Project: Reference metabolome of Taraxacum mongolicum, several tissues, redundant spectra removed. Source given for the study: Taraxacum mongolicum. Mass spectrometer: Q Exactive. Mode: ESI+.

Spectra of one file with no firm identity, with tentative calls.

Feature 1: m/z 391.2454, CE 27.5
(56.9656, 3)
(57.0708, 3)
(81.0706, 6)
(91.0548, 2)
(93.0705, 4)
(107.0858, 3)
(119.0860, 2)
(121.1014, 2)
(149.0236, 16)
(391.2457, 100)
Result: Best ion formula, uncertain: C21H36NaO5+. Estimated probability 0.57.
Peak assignments: 391.2457 = C21H36NaO5+ (precursor) | 149.0236 = C8H5O3+ | 121.1014 = C9H13+ | 119.0860 = C9H11+ | 107.0858 = C8H11+ | 93.0705 = C7H9+ | 91.0548 = C7H7+ | 81.0706 = C6H9+ | 57.0708 = C4H9+

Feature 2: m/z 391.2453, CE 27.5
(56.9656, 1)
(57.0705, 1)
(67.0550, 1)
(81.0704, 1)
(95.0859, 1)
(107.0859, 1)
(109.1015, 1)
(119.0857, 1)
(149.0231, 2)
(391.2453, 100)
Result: Best ion formula, uncertain: C21H36NaO5+. Estimated probability 0.74.
Ranked candidates for C21H36O5 [M+Na]+: [(2R,4R)-2-acetyloxy-1-hydroxyheptadec-16-yn-4-yl] acetate, C#CCCCCCCCCCCCC(CC(CO)OC(C)=O)OC(C)=O (19%) | something else (81%)
Peak assignments: 391.2453 = C21H36NaO5+ (precursor) | 149.0231 = C8H5O3+ | 119.0857 = C9H11+ | 109.1015 = C8H13+ | 107.0859 = C8H11+ | 95.0859 = C7H11+ | 81.0704 = C6H9+ | 67.0550 = C5H7+ | 57.0705 = C4H9+

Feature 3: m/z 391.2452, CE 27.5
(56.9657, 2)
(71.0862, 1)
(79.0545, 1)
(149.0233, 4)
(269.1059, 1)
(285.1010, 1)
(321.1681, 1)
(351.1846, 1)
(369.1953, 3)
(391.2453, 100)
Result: Best ion formula, uncertain: C21H36NaO5+. This spectrum alone may not be enough to confirm it.

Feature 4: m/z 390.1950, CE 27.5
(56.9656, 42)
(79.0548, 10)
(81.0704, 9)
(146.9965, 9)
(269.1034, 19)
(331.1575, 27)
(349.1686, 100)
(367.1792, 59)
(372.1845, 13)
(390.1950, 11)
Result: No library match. No confident formula. Losses from the precursor: H2O to 372.1845. Fragments with one fitting formula: 81.0704 C6H9+, 79.0548 C6H7+.

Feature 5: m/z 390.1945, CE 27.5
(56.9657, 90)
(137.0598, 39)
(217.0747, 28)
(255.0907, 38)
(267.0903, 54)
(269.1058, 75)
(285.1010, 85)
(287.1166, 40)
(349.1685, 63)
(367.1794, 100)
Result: Likely metal adduct ion. Estimated probability 0.69.

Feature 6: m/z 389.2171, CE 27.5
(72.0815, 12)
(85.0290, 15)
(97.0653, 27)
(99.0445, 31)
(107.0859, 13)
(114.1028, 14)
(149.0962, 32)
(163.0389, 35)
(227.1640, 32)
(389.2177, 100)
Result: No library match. No confident formula. Losses from the precursor: C6H10O5 to 227.1640. Fragments with one fitting formula: 149.0962 C10H13O+, 114.1028 C5H12N3+, 107.0859 C8H11+, 99.0445 C5H7O2+, 97.0653 C6H9O+, 85.0290 C4H5O2+.

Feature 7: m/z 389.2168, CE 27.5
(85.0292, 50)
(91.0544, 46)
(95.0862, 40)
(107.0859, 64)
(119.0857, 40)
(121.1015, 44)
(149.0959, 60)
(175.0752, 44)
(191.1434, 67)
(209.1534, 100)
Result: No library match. No confident formula. Losses from the precursor: C6H12O6 to 209.1534. Fragments with one fitting formula: 149.0959 C10H13O+, 121.1015 C9H13+, 119.0857 C9H11+, 107.0859 C8H11+, 95.0862 C7H11+, 91.0544 C7H7+. Commonly read as 91.0544 (benzyl or tropylium), though other structures fit.

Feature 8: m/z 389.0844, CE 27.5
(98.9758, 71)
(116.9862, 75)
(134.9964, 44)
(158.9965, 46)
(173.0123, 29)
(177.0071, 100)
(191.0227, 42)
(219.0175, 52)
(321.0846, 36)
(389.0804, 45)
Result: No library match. No confident formula.

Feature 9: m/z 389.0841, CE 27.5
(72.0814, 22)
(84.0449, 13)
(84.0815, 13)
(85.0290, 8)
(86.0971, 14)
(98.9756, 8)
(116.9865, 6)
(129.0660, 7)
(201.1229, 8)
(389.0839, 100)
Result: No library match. No confident formula. Fragments with one fitting formula: 129.0660 C5H9N2O2+, 86.0971 C5H12N+, 85.0290 C4H5O2+, 84.0449 C4H6NO+. Commonly read as 86.0971 (leucine or isoleucine immonium), 84.0449 (glutamate or glutamine fragment), though other structures fit.

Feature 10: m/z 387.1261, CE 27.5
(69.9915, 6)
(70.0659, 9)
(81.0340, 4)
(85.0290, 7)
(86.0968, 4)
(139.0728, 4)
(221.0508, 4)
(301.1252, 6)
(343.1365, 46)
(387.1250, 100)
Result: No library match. No confident formula. Losses from the precursor: CO2 to 343.1365. Fragments with one fitting formula: 86.0968 C5H12N+, 85.0290 C4H5O2+, 81.0340 C5H5O+.

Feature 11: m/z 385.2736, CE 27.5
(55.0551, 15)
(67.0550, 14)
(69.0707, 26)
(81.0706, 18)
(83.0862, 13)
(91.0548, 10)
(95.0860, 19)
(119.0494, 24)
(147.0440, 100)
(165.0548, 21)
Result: Likely formula C25H36O3 ([M+H]+, ion C25H37O3+). Estimated probability 0.82.
Peak assignments: 165.0548 = C9H9O3+ | 147.0440 = C9H7O2+ | 119.0494 = C8H7O+ | 95.0860 = C7H11+ | 91.0548 = C7H7+ | 83.0862 = C6H11+ | 81.0706 = C6H9+ | 69.0707 = C5H9+ | 67.0550 = C5H7+ | 55.0551 = C4H7+

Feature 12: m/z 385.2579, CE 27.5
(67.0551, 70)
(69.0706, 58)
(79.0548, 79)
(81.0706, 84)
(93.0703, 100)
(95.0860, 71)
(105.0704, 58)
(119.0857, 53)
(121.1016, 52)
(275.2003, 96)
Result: Best ion formula, uncertain: C21H37O6+. Estimated probability 0.83.
Peak assignments: 275.2003 = C18H27O2+ (loss of C3H10O4) | 121.1016 = C9H13+ | 119.0857 = C9H11+ | 105.0704 = C8H9+ | 95.0860 = C7H11+ | 93.0703 = C7H9+ | 81.0706 = C6H9+ | 79.0548 = C6H7+ | 69.0706 = C5H9+ | 67.0551 = C5H7+

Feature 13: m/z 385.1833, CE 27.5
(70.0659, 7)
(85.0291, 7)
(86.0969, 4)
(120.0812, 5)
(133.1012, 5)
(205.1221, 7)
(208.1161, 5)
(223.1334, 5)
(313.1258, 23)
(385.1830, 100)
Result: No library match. No confident formula. Fragments with one fitting formula: 133.1012 C10H13+, 120.0812 C8H10N+, 86.0969 C5H12N+, 85.0291 C4H5O2+. Commonly read as 120.0812 (phenylalanine immonium), 86.0969 (leucine or isoleucine immonium), though other structures fit.

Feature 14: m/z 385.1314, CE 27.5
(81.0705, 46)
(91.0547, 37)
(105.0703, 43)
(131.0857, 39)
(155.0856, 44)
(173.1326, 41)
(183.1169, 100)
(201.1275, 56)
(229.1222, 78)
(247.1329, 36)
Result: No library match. Tentative formulas, best first: C18H25O7S+, score 0.74; C20H22N2O4P+, score 0.20. Top candidate: [M+H]+ of C18H24O7S. Assuming C18H25O7S+: fragments: 247.1329 C15H19O3+, 229.1222 C15H17O2+, 201.1275 C14H17O+, 183.1169 C14H15+, 173.1326 C13H17+, 155.0856 C12H11+, 131.0857 C10H11+, 105.0703 C8H9+, 91.0547 C7H7+, 81.0705 C6H9+.

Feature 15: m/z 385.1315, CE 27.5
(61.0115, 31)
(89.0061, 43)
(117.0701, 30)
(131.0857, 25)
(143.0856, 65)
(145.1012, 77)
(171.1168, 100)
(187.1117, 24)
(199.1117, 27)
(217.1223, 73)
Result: Likely formula C18H24O7S ([M+H]+, ion C18H25O7S+). Estimated probability 0.75.
Peak assignments: 217.1223 = C14H17O2+ (loss of C4H8O5S) | 199.1117 = C14H15O+ (loss of C4H10O6S) | 187.1117 = C13H15O+ (loss of C5H10O6S) | 171.1168 = C13H15+ | 145.1012 = C11H13+ | 143.0856 = C11H11+ | 131.0857 = C10H11+ | 117.0701 = C9H9+ | 89.0061 = C3H5OS+ | 61.0115 = C2H5S+

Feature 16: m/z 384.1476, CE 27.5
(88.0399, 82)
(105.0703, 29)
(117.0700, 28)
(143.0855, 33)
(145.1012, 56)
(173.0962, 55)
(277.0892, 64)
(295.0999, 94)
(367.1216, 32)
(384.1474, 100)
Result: Likely formula C18H25NO6S ([M+H]+, ion C18H26NO6S+). Estimated probability 0.78.
Peak assignments: 384.1474 = C18H26NO6S+ (precursor) | 367.1216 = C18H23O6S+ (loss of NH3) | 295.0999 = C15H19O4S+ (loss of C3H7NO2) | 277.0892 = C15H17O3S+ (loss of C3H9NO3) | 173.0962 = C12H13O+ | 145.1012 = C11H13+ | 143.0855 = C11H11+ | 117.0700 = C9H9+ | 105.0703 = C8H9+ | 88.0399 = C3H6NO2+

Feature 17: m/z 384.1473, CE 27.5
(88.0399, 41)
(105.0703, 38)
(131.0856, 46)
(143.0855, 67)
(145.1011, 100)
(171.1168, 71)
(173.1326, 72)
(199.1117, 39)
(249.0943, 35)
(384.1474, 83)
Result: Likely formula C18H25NO6S ([M+H]+, ion C18H26NO6S+). Estimated probability 0.82.
Peak assignments: 384.1474 = C18H26NO6S+ (precursor) | 249.0943 = C14H17O2S+ (loss of C4H9NO4) | 199.1117 = C14H15O+ (loss of C4H11NO5S) | 173.1326 = C13H17+ | 171.1168 = C13H15+ | 145.1011 = C11H13+ | 143.0855 = C11H11+ | 131.0856 = C10H11+ | 105.0703 = C8H9+ | 88.0399 = C3H6NO2+

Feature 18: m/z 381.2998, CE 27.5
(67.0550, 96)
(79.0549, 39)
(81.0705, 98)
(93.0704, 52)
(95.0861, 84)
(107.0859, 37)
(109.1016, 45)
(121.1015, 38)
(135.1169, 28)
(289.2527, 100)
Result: Likely formula C23H40O4 ([M+H]+, ion C23H41O4+). Likely class: Glycerolipids. Estimated probability 0.97.
Peak assignments: 289.2527 = C20H33O+ (loss of C3H8O3) | 135.1169 = C10H15+ | 121.1015 = C9H13+ | 109.1016 = C8H13+ | 107.0859 = C8H11+ | 95.0861 = C7H11+ | 93.0704 = C7H9+ | 81.0705 = C6H9+ | 79.0549 = C6H7+ | 67.0550 = C5H7+

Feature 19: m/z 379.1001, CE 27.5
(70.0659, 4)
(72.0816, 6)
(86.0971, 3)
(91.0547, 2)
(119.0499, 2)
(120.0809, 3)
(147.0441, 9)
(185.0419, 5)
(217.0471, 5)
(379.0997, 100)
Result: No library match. No confident formula. Losses from the precursor: C6H10O5 to 217.0471. Fragments with one fitting formula: 120.0809 C8H10N+, 91.0547 C7H7+, 86.0971 C5H12N+. Commonly read as 120.0809 (phenylalanine immonium), 91.0547 (benzyl or tropylium), 86.0971 (leucine or isoleucine immonium), though other structures fit.

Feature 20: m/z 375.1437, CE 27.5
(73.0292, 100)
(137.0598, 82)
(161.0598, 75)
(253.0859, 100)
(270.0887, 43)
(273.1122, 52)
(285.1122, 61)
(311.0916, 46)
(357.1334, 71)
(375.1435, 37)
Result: Likely formula C20H22O7 ([M+H]+, ion C20H23O7+). Estimated probability 0.82.
Ranked candidates for C20H22O7 [M+H]+: COc1cc(C2Oc3c(OC)cc(C(=O)CCO)cc3C2CO)ccc1O (36%) | something else (64%)
Peak assignments: 375.1435 = C20H23O7+ (precursor) | 357.1334 = C20H21O6+ (loss of H2O) | 311.0916 = C18H15O5+ (loss of C2H8O2) | 285.1122 = C17H17O4+ (loss of C3H6O3) | 273.1122 = C16H17O4+ (loss of C4H6O3) | 270.0887 = C16H14O4+• | 253.0859 = C16H13O3+ (loss of C4H10O4) | 161.0598 = C10H9O2+ | 137.0598 = C8H9O2+ | 73.0292 = C3H5O2+

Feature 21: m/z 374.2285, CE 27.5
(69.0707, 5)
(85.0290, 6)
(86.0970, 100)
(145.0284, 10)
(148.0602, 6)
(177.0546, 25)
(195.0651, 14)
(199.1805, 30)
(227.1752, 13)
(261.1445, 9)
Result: Tentatively Ile-Ile-Glu, CCC(C)C(N)C(=O)NC(C(=O)NC(CCC(=O)O)C(=O)O)C(C)CC or a related isomer (C17H31N3O6, [M+H]+). Estimated probability 0.51.
Ranked candidates for C17H31N3O6 [M+H]+: Ile-Ile-Glu, CCC(C)C(N)C(=O)NC(C(=O)NC(CCC(=O)O)C(=O)O)C(C)CC (16%) | Leu-Leu-Glu, CC(C)CC(N)C(=O)NC(CC(C)C)C(=O)NC(CCC(=O)O)C(=O)O (10%) | Ile-Leu-Glu, CCC(C)C(N)C(=O)NC(CC(C)C)C(=O)NC(CCC(=O)O)C(=O)O (7%) | Leu-Ile-Glu, CCC(C)C(NC(=O)C(N)CC(C)C)C(=O)NC(CCC(=O)O)C(=O)O (5%) | something else (62%)
Peak assignments: 261.1445 = C11H21N2O5+ (loss of C6H11NO) | 227.1752 = C12H23N2O2+ (loss of C5H9NO4) | 199.1805 = C11H23N2O+ (loss of C6H9NO5) | 195.0651 = C10H11O4+ (loss of C7H21N3O2) | 177.0546 = C10H9O3+ (loss of C7H23N3O3) | 148.0602 = C5H10NO4+ | 145.0284 = C9H5O2+ | 86.0970 = C5H12N+ | 85.0290 = C4H5O2+ | 69.0707 = C5H9+

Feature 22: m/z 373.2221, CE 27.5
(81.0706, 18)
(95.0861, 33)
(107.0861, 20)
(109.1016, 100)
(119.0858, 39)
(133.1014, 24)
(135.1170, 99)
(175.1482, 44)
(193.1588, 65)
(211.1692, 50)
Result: Likely formula C19H32O7 ([M+H]+, ion C19H33O7+). Estimated probability 0.97.
Ranked candidates for C19H32O7 [M+H]+: CC1=CC(=O)CC(C)(C)C1CCC(C)OC1OC(CO)C(O)C(O)C1O (12%) | something else (88%)
Peak assignments: 211.1692 = C13H23O2+ (loss of C6H10O5) | 193.1588 = C13H21O+ (loss of C6H12O6) | 175.1482 = C13H19+ (loss of C6H14O7) | 135.1170 = C10H15+ | 133.1014 = C10H13+ | 119.0858 = C9H11+ | 109.1016 = C8H13+ | 107.0861 = C8H11+ | 95.0861 = C7H11+ | 81.0706 = C6H9+

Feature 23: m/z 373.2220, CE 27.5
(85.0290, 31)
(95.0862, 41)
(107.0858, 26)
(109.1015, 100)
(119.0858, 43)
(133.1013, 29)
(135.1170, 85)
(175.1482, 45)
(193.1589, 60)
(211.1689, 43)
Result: Likely formula C19H32O7 ([M+H]+, ion C19H33O7+). Estimated probability 0.94.
Ranked candidates for C19H32O7 [M+H]+: CC1=CC(=O)CC(C)(C)C1CCC(C)OC1OC(CO)C(O)C(O)C1O (12%) | something else (88%)
Peak assignments: 211.1689 = C13H23O2+ (loss of C6H10O5) | 193.1589 = C13H21O+ (loss of C6H12O6) | 175.1482 = C13H19+ (loss of C6H14O7) | 135.1170 = C10H15+ | 133.1013 = C10H13+ | 119.0858 = C9H11+ | 109.1015 = C8H13+ | 107.0858 = C8H11+ | 95.0862 = C7H11+ | 85.0290 = C4H5O2+

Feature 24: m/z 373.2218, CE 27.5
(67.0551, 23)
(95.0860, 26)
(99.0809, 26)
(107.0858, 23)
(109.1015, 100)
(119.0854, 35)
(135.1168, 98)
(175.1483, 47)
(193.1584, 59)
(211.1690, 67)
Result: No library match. No confident formula. Losses from the precursor: C6H10O5 to 211.1690, C6H12O6 to 193.1584. Fragments with one fitting formula: 135.1168 C10H15+, 119.0854 C9H11+, 109.1015 C8H13+, 107.0858 C8H11+, 99.0809 C6H11O+, 95.0860 C7H11+.

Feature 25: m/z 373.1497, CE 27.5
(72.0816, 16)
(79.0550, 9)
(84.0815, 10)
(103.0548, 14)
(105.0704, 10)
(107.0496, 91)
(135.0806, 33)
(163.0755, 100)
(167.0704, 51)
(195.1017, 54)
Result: Likely formula C17H24O9 ([M+H]+, ion C17H25O9+). Estimated probability 0.75.
Peak assignments: 195.1017 = C11H15O3+ (loss of C6H10O6) | 167.0704 = C9H11O3+ | 163.0755 = C10H11O2+ | 135.0806 = C9H11O+ | 107.0496 = C7H7O+ | 105.0704 = C8H9+ | 103.0548 = C8H7+ | 79.0550 = C6H7+

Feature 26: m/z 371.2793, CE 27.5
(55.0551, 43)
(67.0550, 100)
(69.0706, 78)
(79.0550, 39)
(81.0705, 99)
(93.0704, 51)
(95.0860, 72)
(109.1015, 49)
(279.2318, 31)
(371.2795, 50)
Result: Composition C21H39O5+; not identified further. Estimated probability 0.99.
Peak assignments: 371.2795 = C21H39O5+ (precursor) | 279.2318 = C18H31O2+ (loss of C3H8O3) | 109.1015 = C8H13+ | 95.0860 = C7H11+ | 93.0704 = C7H9+ | 81.0705 = C6H9+ | 79.0550 = C6H7+ | 69.0706 = C5H9+ | 67.0550 = C5H7+ | 55.0551 = C4H7+

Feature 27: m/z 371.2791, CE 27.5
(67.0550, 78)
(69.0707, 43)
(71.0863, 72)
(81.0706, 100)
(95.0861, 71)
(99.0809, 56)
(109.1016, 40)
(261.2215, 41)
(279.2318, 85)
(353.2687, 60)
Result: Likely formula C21H38O5 ([M+H]+, ion C21H39O5+). Estimated probability 0.71.
Peak assignments: 353.2687 = C21H37O4+ (loss of H2O) | 279.2318 = C18H31O2+ (loss of C3H8O3) | 261.2215 = C18H29O+ (loss of C3H10O4) | 109.1016 = C8H13+ | 99.0809 = C6H11O+ | 95.0861 = C7H11+ | 81.0706 = C6H9+ | 71.0863 = C5H11+ | 69.0707 = C5H9+ | 67.0550 = C5H7+

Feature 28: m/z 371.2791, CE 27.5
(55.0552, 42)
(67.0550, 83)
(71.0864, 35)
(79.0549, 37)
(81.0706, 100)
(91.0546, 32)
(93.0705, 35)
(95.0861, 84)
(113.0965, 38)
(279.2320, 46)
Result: Likely formula C21H38O5 ([M+H]+, ion C21H39O5+). Estimated probability 0.72.
Peak assignments: 279.2320 = C18H31O2+ (loss of C3H8O3) | 113.0965 = C7H13O+ | 95.0861 = C7H11+ | 93.0705 = C7H9+ | 91.0546 = C7H7+ | 81.0706 = C6H9+ | 79.0549 = C6H7+ | 71.0864 = C5H11+ | 67.0550 = C5H7+ | 55.0552 = C4H7+

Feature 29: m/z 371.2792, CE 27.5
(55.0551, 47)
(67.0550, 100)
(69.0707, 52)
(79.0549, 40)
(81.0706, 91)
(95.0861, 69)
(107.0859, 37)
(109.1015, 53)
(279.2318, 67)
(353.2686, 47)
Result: Likely formula C21H38O5 ([M+H]+, ion C21H39O5+). Estimated probability 0.70.
Peak assignments: 353.2686 = C21H37O4+ (loss of H2O) | 279.2318 = C18H31O2+ (loss of C3H8O3) | 109.1015 = C8H13+ | 107.0859 = C8H11+ | 95.0861 = C7H11+ | 81.0706 = C6H9+ | 79.0549 = C6H7+ | 69.0707 = C5H9+ | 67.0550 = C5H7+ | 55.0551 = C4H7+

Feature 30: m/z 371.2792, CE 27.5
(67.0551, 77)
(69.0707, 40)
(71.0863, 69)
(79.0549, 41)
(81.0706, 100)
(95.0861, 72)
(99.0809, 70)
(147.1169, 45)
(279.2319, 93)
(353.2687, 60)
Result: Likely formula C21H38O5 ([M+H]+, ion C21H39O5+). Estimated probability 0.71.
Peak assignments: 353.2687 = C21H37O4+ (loss of H2O) | 279.2319 = C18H31O2+ (loss of C3H8O3) | 147.1169 = C11H15+ | 99.0809 = C6H11O+ | 95.0861 = C7H11+ | 81.0706 = C6H9+ | 79.0549 = C6H7+ | 71.0863 = C5H11+ | 69.0707 = C5H9+ | 67.0551 = C5H7+

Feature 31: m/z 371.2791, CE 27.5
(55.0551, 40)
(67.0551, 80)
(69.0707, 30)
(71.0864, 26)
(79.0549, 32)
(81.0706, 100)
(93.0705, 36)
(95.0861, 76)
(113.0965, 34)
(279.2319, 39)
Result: Likely formula C21H38O5 ([M+H]+, ion C21H39O5+). Estimated probability 0.72.
Peak assignments: 279.2319 = C18H31O2+ (loss of C3H8O3) | 113.0965 = C7H13O+ | 95.0861 = C7H11+ | 93.0705 = C7H9+ | 81.0706 = C6H9+ | 79.0549 = C6H7+ | 71.0864 = C5H11+ | 69.0707 = C5H9+ | 67.0551 = C5H7+ | 55.0551 = C4H7+

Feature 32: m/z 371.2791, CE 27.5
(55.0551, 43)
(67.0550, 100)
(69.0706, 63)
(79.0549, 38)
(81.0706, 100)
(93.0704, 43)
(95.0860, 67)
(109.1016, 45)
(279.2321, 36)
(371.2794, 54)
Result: Likely formula C21H38O5 ([M+H]+, ion C21H39O5+). Estimated probability 0.70.
Peak assignments: 371.2794 = C21H39O5+ (precursor) | 279.2321 = C18H31O2+ (loss of C3H8O3) | 109.1016 = C8H13+ | 95.0860 = C7H11+ | 93.0704 = C7H9+ | 81.0706 = C6H9+ | 79.0549 = C6H7+ | 69.0706 = C5H9+ | 67.0550 = C5H7+ | 55.0551 = C4H7+

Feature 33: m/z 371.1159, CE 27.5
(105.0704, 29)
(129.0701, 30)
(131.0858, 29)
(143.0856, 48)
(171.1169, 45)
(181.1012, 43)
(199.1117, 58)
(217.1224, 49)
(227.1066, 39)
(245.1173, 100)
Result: Best ion formula, uncertain: C17H23O7S+. Estimated probability 0.51.
Peak assignments: 245.1173 = C15H17O3+ (loss of C2H6O4S) | 227.1066 = C15H15O2+ (loss of C2H8O5S) | 217.1224 = C14H17O2+ (loss of C3H6O5S) | 199.1117 = C14H15O+ (loss of C3H8O6S) | 181.1012 = C14H13+ (loss of C3H10O7S) | 171.1169 = C13H15+ (loss of C4H8O7S) | 143.0856 = C11H11+ | 131.0858 = C10H11+ | 129.0701 = C10H9+ | 105.0704 = C8H9+

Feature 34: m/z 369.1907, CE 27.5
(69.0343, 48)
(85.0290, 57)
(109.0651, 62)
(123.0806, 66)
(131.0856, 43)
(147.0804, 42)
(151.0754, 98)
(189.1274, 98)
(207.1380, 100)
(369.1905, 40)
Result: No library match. No confident formula. Losses from the precursor: C6H10O5 to 207.1380, C6H12O6 to 189.1274. Fragments with one fitting formula: 147.0804 C10H11O+, 131.0856 C10H11+, 123.0806 C8H11O+, 109.0651 C7H9O+, 85.0290 C4H5O2+.
